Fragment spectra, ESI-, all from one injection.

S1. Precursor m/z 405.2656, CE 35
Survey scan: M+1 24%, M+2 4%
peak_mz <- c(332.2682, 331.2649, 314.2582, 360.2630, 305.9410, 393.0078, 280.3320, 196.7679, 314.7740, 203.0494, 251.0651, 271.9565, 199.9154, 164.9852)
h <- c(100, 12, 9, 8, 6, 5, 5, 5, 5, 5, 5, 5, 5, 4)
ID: Formula candidates: C24H37O5- 0.53. The first would be C24H38O5 as [M-H]-. Neutral losses: C2H2O3 to 331.2649. Eluted at 749 s.

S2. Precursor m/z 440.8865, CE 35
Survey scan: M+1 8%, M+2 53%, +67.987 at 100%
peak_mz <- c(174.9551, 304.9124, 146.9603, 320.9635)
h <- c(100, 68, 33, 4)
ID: Likely inorganic or metal-containing ion. A better scan would help confirm this. (p = 0.78). Eluted at 751 s.

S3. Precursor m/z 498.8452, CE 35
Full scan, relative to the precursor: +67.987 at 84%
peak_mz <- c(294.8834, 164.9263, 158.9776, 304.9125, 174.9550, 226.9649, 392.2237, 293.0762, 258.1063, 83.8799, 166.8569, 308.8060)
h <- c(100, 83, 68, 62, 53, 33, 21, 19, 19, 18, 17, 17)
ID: Likely inorganic or metal-containing ion. (p = 0.80). Eluted at 751 s.

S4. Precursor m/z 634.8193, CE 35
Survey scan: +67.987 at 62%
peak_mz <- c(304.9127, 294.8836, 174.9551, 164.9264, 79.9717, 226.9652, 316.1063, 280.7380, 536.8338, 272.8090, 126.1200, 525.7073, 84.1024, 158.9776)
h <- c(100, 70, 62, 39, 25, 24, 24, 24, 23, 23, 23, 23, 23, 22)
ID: Likely inorganic or metal-containing ion. (p = 0.65). Eluted at 752 s.

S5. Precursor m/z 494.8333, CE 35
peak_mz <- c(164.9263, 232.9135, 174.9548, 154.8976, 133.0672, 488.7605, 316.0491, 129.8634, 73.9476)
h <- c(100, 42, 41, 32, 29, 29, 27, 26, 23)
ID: Likely inorganic or metal-containing ion. (p = 0.80) The spectrum may be mixed. Eluted at 753 s.

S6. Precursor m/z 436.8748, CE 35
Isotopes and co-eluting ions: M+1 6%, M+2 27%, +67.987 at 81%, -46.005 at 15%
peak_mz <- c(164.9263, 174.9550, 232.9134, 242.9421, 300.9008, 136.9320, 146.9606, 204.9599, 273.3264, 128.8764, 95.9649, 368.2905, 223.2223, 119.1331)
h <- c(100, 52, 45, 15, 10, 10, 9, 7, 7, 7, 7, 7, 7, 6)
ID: Likely inorganic or metal-containing ion. (p = 0.80). Eluted at 754 s.

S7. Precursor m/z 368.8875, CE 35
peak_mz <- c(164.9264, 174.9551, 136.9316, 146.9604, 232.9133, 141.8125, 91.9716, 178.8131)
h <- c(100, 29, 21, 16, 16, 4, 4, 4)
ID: Likely inorganic or metal-containing ion. (p = 0.80) The spectrum may be mixed. Eluted at 756 s.

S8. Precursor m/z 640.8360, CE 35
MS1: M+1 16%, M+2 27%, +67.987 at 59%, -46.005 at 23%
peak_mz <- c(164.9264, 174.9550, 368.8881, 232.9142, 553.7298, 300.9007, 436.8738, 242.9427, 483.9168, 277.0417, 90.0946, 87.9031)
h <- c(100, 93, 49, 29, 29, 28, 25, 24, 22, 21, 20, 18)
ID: Likely inorganic or metal-containing ion. (p = 0.80). Eluted at 756 s.

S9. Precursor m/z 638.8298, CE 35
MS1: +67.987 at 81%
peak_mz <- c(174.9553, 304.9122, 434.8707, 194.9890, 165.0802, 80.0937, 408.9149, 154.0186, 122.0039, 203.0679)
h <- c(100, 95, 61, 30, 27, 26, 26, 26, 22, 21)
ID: Likely inorganic or metal-containing ion. (p = 0.80). Eluted at 756 s.

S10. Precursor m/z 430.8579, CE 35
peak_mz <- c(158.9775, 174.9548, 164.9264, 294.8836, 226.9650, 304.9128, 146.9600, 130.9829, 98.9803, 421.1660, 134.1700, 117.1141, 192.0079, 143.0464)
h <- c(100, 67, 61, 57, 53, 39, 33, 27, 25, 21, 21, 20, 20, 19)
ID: Likely inorganic or metal-containing ion. (p = 0.80) The spectrum may be mixed. Eluted at 757 s.

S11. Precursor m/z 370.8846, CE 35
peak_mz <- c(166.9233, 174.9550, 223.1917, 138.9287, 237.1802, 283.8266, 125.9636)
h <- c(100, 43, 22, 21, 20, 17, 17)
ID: Likely inorganic or metal-containing ion. (p = 0.80) The spectrum may be mixed. Eluted at 757 s.

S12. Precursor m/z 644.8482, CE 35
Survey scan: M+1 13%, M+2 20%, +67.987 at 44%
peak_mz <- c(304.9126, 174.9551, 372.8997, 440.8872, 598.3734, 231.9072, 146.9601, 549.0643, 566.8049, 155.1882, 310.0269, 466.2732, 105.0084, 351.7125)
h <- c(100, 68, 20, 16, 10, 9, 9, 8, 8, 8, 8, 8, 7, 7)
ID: Likely inorganic or metal-containing ion. (p = 0.80). Eluted at 759 s.

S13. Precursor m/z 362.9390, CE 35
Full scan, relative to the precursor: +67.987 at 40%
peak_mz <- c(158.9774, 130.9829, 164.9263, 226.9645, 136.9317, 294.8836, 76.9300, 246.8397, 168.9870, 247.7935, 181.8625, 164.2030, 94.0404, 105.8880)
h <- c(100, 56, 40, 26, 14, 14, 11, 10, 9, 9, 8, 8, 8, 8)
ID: Likely inorganic or metal-containing ion. (p = 0.80). Eluted at 760 s.

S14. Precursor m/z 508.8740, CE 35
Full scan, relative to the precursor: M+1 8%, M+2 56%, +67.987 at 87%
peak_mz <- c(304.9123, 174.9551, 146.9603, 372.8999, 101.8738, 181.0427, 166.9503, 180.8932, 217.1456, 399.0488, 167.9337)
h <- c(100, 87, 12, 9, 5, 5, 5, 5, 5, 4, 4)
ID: Likely inorganic or metal-containing ion. (p = 0.80). Eluted at 761 s.

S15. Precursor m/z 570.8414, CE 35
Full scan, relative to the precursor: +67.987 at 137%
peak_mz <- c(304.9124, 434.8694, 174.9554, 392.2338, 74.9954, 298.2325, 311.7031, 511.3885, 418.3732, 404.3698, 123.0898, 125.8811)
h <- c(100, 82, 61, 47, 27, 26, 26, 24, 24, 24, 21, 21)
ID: Likely inorganic or metal-containing ion. (p = 0.80). Eluted at 761 s.

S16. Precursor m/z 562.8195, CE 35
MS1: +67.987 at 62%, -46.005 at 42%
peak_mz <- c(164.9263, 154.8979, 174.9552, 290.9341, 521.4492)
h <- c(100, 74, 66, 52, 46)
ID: Likely inorganic or metal-containing ion. (p = 0.65). Eluted at 762 s.

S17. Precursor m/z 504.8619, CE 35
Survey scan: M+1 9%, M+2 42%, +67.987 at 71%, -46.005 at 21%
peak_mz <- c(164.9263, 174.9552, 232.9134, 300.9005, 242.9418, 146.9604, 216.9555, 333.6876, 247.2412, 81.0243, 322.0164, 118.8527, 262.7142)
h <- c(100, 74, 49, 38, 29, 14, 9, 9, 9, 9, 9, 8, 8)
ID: Likely inorganic or metal-containing ion. (p = 0.80). Eluted at 763 s.

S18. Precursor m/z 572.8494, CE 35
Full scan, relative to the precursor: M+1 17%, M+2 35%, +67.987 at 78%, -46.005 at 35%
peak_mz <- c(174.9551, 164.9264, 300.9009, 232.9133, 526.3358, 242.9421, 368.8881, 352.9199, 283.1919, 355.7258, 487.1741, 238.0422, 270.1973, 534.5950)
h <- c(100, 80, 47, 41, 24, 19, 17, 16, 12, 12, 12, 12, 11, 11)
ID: Likely inorganic or metal-containing ion. (p = 0.80). Eluted at 764 s.

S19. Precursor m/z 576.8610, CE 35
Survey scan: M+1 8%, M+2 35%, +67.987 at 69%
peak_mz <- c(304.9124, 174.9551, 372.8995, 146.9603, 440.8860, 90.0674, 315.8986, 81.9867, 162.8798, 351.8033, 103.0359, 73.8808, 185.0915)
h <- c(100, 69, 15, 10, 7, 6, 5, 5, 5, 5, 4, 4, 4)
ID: Likely inorganic or metal-containing ion. (p = 0.80). Eluted at 764 s.

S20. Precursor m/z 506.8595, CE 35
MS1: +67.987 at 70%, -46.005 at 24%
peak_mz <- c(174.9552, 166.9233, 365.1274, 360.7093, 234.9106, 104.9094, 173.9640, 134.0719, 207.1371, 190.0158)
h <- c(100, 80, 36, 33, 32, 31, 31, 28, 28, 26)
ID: Likely inorganic or metal-containing ion. (p = 0.65). Eluted at 767 s.

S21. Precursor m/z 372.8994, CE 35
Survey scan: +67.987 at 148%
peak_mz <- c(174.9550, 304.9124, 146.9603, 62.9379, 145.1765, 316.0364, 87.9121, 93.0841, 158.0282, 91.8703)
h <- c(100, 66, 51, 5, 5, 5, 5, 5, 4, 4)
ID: Likely inorganic or metal-containing ion. (p = 0.80). Eluted at 769 s.

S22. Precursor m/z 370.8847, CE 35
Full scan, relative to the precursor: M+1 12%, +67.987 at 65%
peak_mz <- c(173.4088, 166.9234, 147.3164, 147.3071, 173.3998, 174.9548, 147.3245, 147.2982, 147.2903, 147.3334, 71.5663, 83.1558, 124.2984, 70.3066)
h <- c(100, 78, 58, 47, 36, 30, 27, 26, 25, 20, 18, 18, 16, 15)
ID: Likely inorganic or metal-containing ion. A better scan would help confirm this. (p = 0.78). Eluted at 769 s.

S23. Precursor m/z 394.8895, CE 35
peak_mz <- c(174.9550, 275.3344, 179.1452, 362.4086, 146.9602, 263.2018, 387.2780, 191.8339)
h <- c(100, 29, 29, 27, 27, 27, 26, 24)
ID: Likely inorganic or metal-containing ion. A better scan would help confirm this. (p = 0.78) The spectrum may be mixed. Eluted at 770 s.

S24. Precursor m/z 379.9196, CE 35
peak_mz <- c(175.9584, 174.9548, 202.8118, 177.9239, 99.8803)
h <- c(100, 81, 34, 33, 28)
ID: Likely inorganic or metal-containing ion. (p = 0.65) The spectrum may be mixed. Eluted at 770 s.

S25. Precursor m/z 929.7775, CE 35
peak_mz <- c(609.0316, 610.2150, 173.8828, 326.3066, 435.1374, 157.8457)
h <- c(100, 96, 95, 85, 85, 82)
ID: Tentative composition C58H105O8-. A better scan would help confirm this. Some main peaks are unassigned, so the spectrum may be mixed. Eluted at 771 s.

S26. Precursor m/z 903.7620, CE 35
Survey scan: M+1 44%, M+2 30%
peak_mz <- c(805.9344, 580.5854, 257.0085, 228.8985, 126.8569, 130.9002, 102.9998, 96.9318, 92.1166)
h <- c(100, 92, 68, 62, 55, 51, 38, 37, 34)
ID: Tentative composition C56H103O8-. A better scan would help confirm this. Some main peaks are unassigned, so the spectrum may be mixed. Eluted at 772 s.

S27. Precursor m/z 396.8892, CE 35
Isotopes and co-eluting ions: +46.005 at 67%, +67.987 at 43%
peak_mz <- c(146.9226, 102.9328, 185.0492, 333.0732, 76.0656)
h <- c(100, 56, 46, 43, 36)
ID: Likely inorganic or metal-containing ion. A better scan would help confirm this. (p = 0.75). Eluted at 773 s.

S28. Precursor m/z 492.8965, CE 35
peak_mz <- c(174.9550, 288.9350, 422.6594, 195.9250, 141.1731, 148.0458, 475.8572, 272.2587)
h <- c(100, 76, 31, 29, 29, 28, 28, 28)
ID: Likely inorganic or metal-containing ion. (p = 0.65) The spectrum may be mixed. Eluted at 776 s.

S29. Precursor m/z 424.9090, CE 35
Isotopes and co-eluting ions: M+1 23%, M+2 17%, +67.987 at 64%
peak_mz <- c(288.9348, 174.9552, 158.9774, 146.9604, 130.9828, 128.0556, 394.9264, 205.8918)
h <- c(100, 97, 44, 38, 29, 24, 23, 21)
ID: Likely inorganic or metal-containing ion. (p = 0.80). Eluted at 776 s.

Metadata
Source: Homo sapiens
Instrument: Obitrap ID-X Tribrid
Clinical group: deceased body donor
Decomposition stage: Fresh
Time: 2-10 days (fresh, pre-placement)
Material: tibial bone
Method: HILIC, negative ESI, metabolomics
Data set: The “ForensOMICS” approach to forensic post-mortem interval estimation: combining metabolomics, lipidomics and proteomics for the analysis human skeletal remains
